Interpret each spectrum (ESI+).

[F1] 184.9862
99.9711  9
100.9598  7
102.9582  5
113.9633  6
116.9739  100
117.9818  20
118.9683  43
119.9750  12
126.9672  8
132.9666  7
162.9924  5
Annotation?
Reads as inorganic or metal-containing ion. Estimated probability 0.80. Eluted at 628 s.

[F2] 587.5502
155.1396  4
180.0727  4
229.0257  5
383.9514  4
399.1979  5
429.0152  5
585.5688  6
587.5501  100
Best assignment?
Tentative composition C36H72N2NaO2+. This ion alone may not settle the call. Eluted at 630 s.

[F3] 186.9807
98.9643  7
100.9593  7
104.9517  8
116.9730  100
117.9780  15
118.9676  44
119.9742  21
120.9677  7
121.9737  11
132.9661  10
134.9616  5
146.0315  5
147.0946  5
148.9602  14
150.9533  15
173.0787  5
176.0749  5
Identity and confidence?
Reads as inorganic or metal-containing ion. Estimated probability 0.80. Eluted at 678 s.

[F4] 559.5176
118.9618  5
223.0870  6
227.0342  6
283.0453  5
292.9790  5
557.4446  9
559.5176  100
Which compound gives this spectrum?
Tentative composition C34H68N2NaO2+. This ion alone may not settle the call. Eluted at 621 s.

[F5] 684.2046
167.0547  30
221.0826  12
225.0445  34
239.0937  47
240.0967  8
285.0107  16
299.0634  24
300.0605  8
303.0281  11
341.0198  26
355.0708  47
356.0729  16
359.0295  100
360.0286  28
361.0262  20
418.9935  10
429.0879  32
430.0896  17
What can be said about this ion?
Reads as siloxane background ion. Estimated probability 0.95. Eluted at 612 s.

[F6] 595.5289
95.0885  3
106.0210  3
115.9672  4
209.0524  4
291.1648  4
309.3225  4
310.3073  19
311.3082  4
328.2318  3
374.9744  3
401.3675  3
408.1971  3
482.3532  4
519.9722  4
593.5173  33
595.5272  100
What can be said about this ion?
Tentative composition C37H71O5+. This spectrum alone may not be enough to confirm it. Eluted at 614 s.

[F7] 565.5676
281.2957  15 [C18H37N2+]
282.2797  98 [C18H36NO+]
283.2830  19
284.2898  2
299.3065  16 [C18H39N2O+]
300.3121  4
309.3268  15 [C20H41N2+]
310.3110  100 [C20H40NO+]
311.3149  26
312.3222  4
327.3363  16 [C20H43N2O+]
328.3417  4
563.3824  1
565.5659  2 [C36H73N2O2+ (precursor)]
Best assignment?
[M+H]+ of C36H72N2O2; probably N-[2-(hexadecanoylamino)ethyl]octadecanamide, CCCCCCCCCCCCCCCCCC(=O)NCCNC(=O)CCCCCCCCCCCCCCC or a near isomer. Likely class: Fatty Acyls. Estimated probability 0.73. Eluted at 638 s.
Ranked candidates for C36H72N2O2 [M+H]+: N-[2-(hexadecanoylamino)ethyl]octadecanamide, CCCCCCCCCCCCCCCCCC(=O)NCCNC(=O)CCCCCCCCCCCCCCC 73%; something else 27%

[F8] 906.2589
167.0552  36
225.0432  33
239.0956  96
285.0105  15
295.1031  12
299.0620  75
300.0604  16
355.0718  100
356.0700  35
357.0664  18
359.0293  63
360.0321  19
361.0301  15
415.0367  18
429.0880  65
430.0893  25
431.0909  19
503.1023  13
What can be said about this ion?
Reads as siloxane background ion. Estimated probability 0.95. Eluted at 647 s.

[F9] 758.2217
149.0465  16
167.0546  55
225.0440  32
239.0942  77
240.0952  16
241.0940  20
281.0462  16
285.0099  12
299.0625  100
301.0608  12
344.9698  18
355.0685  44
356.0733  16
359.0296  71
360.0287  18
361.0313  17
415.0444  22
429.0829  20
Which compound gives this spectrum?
Reads as siloxane background ion. Estimated probability 0.95. Eluted at 656 s.

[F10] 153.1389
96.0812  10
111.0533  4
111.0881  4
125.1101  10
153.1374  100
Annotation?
Tentative composition C9H17N2+. This scan alone may not settle the call. Eluted at 683 s.

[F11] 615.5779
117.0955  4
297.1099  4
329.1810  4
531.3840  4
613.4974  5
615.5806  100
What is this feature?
The ion is C38H76N2NaO2+. This ion alone may not settle the call. Eluted at 708 s.

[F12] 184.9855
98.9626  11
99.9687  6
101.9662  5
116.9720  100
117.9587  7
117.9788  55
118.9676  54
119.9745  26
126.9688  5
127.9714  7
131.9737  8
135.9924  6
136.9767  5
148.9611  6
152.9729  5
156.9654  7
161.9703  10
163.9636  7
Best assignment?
Reads as inorganic or metal-containing ion. Estimated probability 0.80. Eluted at 664 s.

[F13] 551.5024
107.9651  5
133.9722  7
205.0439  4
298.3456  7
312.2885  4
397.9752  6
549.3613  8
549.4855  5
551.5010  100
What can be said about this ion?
Tentative composition C35H67O4+. Eluted at 623 s.

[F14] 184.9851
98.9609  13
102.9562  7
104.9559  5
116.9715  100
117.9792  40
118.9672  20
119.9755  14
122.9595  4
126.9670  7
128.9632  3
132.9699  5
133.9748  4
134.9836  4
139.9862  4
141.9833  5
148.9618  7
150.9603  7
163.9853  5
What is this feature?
Reads as inorganic or metal-containing ion. Estimated probability 0.80. Eluted at 697 s.

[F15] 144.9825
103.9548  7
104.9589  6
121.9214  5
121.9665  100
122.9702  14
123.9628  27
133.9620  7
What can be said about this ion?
Reads as inorganic or metal-containing ion. Estimated probability 0.80. Eluted at 641 s.

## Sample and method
Species named by the depositors: Chordata
Mass spectrometer: maXis
Extract: methanol (100%)
Health: no disease reported
Material: feces (bile acid extract)
Method: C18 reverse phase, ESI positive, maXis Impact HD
Animal group: birds
Data set: TEST Bile Acids
